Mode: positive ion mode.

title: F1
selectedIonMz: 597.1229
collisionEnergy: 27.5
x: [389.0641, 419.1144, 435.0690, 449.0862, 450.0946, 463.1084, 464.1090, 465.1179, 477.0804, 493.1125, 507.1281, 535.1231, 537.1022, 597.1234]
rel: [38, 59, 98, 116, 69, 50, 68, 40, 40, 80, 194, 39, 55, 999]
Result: Mass differences fit C2H4O2 to 537.1022. No confident formula. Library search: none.

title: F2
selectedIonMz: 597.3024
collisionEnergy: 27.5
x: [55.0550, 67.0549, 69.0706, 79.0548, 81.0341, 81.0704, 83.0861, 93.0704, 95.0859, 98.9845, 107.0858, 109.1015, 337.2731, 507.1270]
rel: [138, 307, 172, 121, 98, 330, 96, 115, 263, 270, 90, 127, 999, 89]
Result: A weak lead: LPI 18:2, C27H49O12P, [M+H]+.
Fragment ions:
- 337.2731 = C21H37O3+
- 109.1015 = C8H13+
- 107.0858 = C8H11+
- 98.9845 = H4O4P+
- 95.0859 = C7H11+
- 93.0704 = C7H9+
- 83.0861 = C6H11+
- 81.0704 = C6H9+
- 81.0341 = C5H5O+
- 79.0548 = C6H7+
- 69.0706 = C5H9+
- 67.0549 = C5H7+
- 55.0550 = C4H7+

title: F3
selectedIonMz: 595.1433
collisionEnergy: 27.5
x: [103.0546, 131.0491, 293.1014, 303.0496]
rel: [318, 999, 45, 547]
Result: [M+H]+ of C30H26O13; a weak lead is O=C(C=Cc1ccccc1)OCC1OC(Oc2c(-c3ccc(O)c(O)c3)oc3cc(O)cc(O)c3c2=O)C(O)C(O)C1O or something close to it. Class: Flavonoids.
Fragment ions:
- 303.0496 = C15H11O7+
- 293.1014 = C15H17O6+
- 131.0491 = C9H7O+
- 103.0546 = C8H7+
Structure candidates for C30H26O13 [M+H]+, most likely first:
- O=C(C=Cc1ccccc1)OCC1OC(Oc2c(-c3ccc(O)c(O)c3)oc3cc(O)cc(O)c3c2=O)C(O)C(O)C1O, p=68%
- none of these, p=32%

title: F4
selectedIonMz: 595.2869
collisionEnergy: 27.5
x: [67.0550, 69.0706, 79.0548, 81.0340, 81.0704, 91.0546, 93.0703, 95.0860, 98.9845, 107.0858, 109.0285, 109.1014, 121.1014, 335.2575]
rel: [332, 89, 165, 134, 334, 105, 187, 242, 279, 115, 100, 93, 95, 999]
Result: Likely the lipid LPI 18:3 (C27H47O12P, [M+H]+).
Fragment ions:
- 335.2575 = C21H35O3+
- 121.1014 = C9H13+
- 109.1014 = C8H13+
- 109.0285 = C6H5O2+
- 107.0858 = C8H11+
- 98.9845 = H4O4P+
- 95.0860 = C7H11+
- 93.0703 = C7H9+
- 91.0546 = C7H7+
- 81.0704 = C6H9+
- 81.0340 = C5H5O+
- 79.0548 = C6H7+
- 69.0706 = C5H9+
- 67.0550 = C5H7+

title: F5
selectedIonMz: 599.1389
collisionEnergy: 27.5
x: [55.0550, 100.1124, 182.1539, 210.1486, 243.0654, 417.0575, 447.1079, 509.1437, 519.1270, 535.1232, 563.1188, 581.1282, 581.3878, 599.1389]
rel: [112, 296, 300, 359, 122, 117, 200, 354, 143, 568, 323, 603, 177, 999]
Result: Mass differences fit H2O to 581.1282, 2 H2O to 563.1188, CH2O2 + H2O to 535.1232. Low-mass fragments fit 100.1124 C6H14N+. Tentative formulas, best first: C21H33N2O14P2+ 0.13. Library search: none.

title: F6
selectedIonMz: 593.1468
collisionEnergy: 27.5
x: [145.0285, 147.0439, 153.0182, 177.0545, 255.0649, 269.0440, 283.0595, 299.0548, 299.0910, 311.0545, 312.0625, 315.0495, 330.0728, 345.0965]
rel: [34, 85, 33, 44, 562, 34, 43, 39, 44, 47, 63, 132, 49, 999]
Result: Tentative formulas, best first: C31H29O10S+ 0.08. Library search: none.

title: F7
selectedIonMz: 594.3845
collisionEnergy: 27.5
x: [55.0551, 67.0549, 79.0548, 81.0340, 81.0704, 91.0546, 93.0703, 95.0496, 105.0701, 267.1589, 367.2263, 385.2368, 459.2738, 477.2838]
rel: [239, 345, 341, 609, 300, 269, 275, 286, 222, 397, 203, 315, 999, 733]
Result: Low-mass fragments fit 105.0701 C8H9+, 95.0496 C6H7O+, 93.0703 C7H9+, 91.0546 C7H7+, 81.0704 C6H9+, 81.0340 C5H5O+. Often a marker: 91.0546 (benzyl or tropylium); isomers are possible. No confident formula. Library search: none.

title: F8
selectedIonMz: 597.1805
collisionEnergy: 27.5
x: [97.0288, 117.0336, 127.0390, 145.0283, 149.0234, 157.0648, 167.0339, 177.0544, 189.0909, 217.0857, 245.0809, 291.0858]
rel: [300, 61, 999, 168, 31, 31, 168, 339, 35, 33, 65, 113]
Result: [M+H]+ of C27H32O15; a weak lead is COc1cc(C=CC(=O)OCC2(O)COC(OCC3OC(Oc4c(C)occc4=O)C(O)C(O)C3O)C2O)ccc1O or something close to it.
Fragment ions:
- 291.0858 = C15H15O6+
- 245.0809 = C14H13O4+
- 177.0544 = C10H9O3+
- 167.0339 = C8H7O4+
- 145.0283 = C9H5O2+
- 127.0390 = C6H7O3+
- 117.0336 = C8H5O+
- 97.0288 = C5H5O2+
Structure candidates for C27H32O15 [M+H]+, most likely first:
- COc1cc(C=CC(=O)OCC2(O)COC(OCC3OC(Oc4c(C)occc4=O)C(O)C(O)C3O)C2O)ccc1O, p=39%
- none of these, p=61%
